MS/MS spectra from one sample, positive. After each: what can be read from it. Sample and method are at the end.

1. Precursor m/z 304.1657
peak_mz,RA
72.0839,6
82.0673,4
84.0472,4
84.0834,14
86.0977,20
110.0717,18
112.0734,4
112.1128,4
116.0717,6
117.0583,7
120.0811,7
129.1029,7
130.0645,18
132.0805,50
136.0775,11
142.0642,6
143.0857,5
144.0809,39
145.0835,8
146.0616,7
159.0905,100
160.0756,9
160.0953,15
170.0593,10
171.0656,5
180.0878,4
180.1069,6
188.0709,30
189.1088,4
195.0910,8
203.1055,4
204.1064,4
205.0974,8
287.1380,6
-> [M+H]+ of C16H21N3O3; probably tryptophylvaline, CC(C)C(NC(=O)C(N)Cc1c[nH]c2ccccc12)C(=O)O or a near isomer. (p = 0.71). Observed at 2.7 min.
Possible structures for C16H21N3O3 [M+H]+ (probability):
71% tryptophylvaline, CC(C)C(NC(=O)C(N)Cc1c[nH]c2ccccc12)C(=O)O
29% not listed
Annotated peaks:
287.1380 = C16H19N2O3+
205.0974 = C11H13N2O2+
195.0910 = C13H11N2+
188.0709 = C11H10NO2+
170.0593 = C11H8NO+
160.0756 = C10H10NO+
159.0905 = C10H11N2+
144.0809 = C10H10N+
143.0857 = C11H11+
142.0642 = C10H8N+
132.0805 = C9H10N+
130.0645 = C9H8N+
129.1029 = C6H13N2O+
120.0811 = C8H10N+
110.0717 = C5H8N3+

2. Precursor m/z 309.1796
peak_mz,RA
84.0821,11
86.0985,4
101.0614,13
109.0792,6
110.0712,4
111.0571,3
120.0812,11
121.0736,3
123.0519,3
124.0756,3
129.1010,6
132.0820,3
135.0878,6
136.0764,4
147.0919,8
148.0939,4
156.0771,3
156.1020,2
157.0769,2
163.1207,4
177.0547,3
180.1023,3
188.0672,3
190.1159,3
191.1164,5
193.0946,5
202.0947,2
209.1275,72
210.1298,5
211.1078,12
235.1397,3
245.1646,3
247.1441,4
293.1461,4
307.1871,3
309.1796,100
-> Ion C16H25N2O4+, likely [M+H]+ of C16H24N2O4; structure open. (p = 0.79). Observed at 2.7 min.
Annotated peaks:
309.1796 = C16H25N2O4+ (precursor)
247.1441 = C14H19N2O2+
245.1646 = C15H21N2O+
211.1078 = C10H15N2O3+
209.1275 = C11H17N2O2+
147.0919 = C9H11N2+
136.0764 = C8H10NO+
124.0756 = C7H10NO+
120.0812 = C8H10N+

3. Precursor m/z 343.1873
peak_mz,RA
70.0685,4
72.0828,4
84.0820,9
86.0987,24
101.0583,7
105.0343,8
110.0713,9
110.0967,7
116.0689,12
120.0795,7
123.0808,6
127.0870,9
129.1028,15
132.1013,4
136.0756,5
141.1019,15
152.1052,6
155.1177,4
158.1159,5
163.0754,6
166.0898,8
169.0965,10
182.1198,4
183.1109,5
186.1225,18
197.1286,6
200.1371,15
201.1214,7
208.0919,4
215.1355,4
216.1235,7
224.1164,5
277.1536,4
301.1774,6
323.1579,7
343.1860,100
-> Best ion formula, uncertain: C17H23N6O2+. This spectrum alone may not be enough to confirm it. (p = 0.56). Observed at 2.5 min.
Possible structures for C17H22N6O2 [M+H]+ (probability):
27% NC(N)=NCCCC1NC(=O)C(Cc2c[nH]c3ccccc23)NC1=O
73% not listed
Annotated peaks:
343.1860 = C17H23N6O2+ (precursor)
301.1774 = C15H21N6O+
277.1536 = C13H19N5O2+•
216.1235 = C11H14N5+
197.1286 = C10H17N2O2+
186.1225 = C8H16N3O2+
183.1109 = C7H13N5O+•
169.0965 = C8H13N2O2+
163.0754 = C10H11O2+
155.1177 = C8H15N2O+
152.1052 = C7H12N4+•
141.1019 = C7H13N2O+
136.0756 = C8H10NO+
132.1013 = C6H14NO2+
129.1028 = C6H13N2O+
127.0870 = C6H11N2O+
123.0808 = C8H11O+
110.0967 = C7H12N+
110.0713 = C5H8N3+
105.0343 = C7H5O+

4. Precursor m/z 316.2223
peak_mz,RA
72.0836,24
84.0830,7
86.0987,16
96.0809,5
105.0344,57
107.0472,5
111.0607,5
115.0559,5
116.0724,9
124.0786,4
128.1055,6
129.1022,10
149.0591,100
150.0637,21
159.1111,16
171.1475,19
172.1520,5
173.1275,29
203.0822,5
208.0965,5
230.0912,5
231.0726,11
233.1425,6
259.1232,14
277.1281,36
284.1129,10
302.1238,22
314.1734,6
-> Fragments with one fitting formula: 129.1022 C6H13N2O+, 96.0809 C6H10N+. Observed at 2.3 min.

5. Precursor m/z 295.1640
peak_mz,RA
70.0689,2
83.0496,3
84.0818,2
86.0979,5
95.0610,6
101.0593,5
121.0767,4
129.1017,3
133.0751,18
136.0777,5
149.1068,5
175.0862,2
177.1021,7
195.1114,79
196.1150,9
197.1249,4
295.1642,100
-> Fragments with one fitting formula: 149.1068 C9H13N2+, 101.0593 C5H9O2+. Observed at 2.4 min.

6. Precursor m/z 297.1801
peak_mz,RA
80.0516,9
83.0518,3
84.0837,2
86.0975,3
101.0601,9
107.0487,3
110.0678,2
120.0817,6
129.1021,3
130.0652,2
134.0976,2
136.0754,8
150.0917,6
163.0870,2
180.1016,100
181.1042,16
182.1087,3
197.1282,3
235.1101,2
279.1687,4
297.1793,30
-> Ion C15H25N2O4+, likely [M+H]+ of C15H24N2O4; structure open. This scan alone may not settle the call. (p = 0.75). Observed at 2.7 min.
Annotated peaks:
297.1793 = C15H25N2O4+ (precursor)
279.1687 = C15H23N2O3+
150.0917 = C9H12NO+
136.0754 = C8H10NO+
101.0601 = C5H9O2+

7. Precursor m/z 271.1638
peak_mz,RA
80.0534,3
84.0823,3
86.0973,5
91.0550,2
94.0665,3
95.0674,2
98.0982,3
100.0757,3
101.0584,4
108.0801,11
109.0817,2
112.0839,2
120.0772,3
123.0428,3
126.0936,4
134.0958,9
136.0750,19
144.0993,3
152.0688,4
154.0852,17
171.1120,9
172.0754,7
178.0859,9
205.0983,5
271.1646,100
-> Fragments with one fitting formula: 134.0958 C9H12N+, 108.0801 C7H10N+, 100.0757 C5H10NO+. Observed at 2.3 min.

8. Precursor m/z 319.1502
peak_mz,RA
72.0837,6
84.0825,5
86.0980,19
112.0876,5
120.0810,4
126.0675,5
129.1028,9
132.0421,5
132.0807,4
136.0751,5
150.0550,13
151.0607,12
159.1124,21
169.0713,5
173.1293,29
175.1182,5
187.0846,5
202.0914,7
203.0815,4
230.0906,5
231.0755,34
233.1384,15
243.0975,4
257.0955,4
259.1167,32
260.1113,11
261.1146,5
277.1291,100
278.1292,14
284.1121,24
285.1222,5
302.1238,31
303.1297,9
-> Best ion formula, uncertain: C14H19N6O3+. (p = 0.77). Observed at 2.3 min.
Annotated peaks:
302.1238 = C14H16N5O3+
277.1291 = C13H17N4O3+
243.0975 = C11H11N6O+
233.1384 = C12H17N4O+
231.0755 = C12H11N2O3+
203.0815 = C11H11N2O2+
175.1182 = C6H15N4O2+
169.0713 = C6H9N4O2+
159.1124 = C7H15N2O2+
151.0607 = C6H7N4O+
150.0550 = C8H8NO2+
136.0751 = C8H10NO+
129.1028 = C6H13N2O+
112.0876 = C5H10N3+

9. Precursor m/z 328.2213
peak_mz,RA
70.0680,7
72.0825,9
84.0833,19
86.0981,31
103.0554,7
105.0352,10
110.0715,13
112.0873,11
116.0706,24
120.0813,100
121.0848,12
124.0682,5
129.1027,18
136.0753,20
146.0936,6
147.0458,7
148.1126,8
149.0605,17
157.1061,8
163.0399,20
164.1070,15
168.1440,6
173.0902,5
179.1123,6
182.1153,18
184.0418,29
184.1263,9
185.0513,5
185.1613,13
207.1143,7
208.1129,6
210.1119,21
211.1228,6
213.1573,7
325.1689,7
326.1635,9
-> Best ion formula, uncertain: C16H30N3O4+. This spectrum alone may not be enough to confirm it. (p = 0.60). Observed at 2.5 min.
Annotated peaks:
211.1228 = C14H15N2+
210.1119 = C11H16NO3+
164.1070 = C10H14NO+
149.0605 = C9H9O2+
148.1126 = C10H14N+
136.0753 = C8H10NO+
129.1027 = C6H13N2O+
120.0813 = C8H10N+
116.0706 = C5H10NO2+
112.0873 = C5H10N3+
110.0715 = C5H8N3+

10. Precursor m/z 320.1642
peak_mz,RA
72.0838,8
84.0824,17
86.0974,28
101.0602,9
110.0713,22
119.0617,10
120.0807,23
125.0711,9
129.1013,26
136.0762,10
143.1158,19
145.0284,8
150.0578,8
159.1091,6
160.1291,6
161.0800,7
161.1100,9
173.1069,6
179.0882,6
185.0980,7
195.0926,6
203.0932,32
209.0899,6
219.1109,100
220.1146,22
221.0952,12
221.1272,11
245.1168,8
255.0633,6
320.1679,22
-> Fragments with one fitting formula: 173.1069 C11H13N2+, 136.0762 C8H10NO+, 125.0711 C6H9N2O+, 120.0807 C8H10N+, 110.0713 C5H8N3+, 101.0602 C5H9O2+. Observed at 2.6 min.

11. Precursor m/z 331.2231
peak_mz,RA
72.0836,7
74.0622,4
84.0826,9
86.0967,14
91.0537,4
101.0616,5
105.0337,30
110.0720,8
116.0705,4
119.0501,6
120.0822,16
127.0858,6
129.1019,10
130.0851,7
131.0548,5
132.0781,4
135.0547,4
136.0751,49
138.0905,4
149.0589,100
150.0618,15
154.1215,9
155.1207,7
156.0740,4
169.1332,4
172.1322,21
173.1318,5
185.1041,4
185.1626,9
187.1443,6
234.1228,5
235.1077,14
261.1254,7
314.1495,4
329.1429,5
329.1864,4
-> Fragments with one fitting formula: 129.1019 C6H13N2O+, 86.0967 C5H12N+. Observed at 2.8 min.

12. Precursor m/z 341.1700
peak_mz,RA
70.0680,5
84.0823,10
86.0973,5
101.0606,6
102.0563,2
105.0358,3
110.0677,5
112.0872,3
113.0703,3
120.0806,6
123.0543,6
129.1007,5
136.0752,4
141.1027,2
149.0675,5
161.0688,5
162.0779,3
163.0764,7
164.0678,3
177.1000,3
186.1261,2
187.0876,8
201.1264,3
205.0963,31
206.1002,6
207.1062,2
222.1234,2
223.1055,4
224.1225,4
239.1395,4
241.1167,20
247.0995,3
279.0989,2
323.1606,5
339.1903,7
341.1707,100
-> Precursor loses H2O to 323.1606. Fragments with one fitting formula: 141.1027 C7H13N2O+, 136.0752 C8H10NO+, 120.0806 C8H10N+, 113.0703 C5H9N2O+. Observed at 2.6 min.

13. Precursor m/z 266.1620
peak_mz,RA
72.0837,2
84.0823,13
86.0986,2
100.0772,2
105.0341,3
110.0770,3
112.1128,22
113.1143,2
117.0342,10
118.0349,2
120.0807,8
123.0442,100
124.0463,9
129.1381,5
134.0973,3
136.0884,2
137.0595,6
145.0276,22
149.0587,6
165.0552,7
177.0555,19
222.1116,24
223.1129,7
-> Fragments with one fitting formula: 120.0807 C8H10N+. Observed at 2.2 min.

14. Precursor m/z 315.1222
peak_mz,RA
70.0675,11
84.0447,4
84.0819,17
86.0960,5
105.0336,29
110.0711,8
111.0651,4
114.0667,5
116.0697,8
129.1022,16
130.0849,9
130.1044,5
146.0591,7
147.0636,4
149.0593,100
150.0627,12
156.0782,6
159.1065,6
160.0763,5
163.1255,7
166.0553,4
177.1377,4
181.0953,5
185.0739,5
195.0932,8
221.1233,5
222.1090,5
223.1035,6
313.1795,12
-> Fragments with one fitting formula: 129.1022 C6H13N2O+, 116.0697 C5H10NO2+, 110.0711 C5H8N3+. Observed at 2.6 min.

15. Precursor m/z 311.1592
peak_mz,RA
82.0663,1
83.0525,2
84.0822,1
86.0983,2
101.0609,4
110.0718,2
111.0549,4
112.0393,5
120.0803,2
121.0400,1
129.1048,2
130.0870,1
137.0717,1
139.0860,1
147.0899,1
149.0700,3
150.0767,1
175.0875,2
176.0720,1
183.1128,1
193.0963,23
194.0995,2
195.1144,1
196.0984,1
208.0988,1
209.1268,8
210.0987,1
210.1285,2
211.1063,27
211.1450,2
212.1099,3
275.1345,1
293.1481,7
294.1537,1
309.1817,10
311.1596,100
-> Best ion formula, uncertain: C15H23N2O5+. Observed at 2.7 min.

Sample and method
Source: Homo sapiens
Mass spectrometer: maXis
Preparation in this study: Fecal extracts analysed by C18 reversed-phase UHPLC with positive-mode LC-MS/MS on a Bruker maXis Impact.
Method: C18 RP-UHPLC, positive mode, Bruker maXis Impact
Material: feces
Treatment: baseline before ketone supplementation
Time: baseline
Data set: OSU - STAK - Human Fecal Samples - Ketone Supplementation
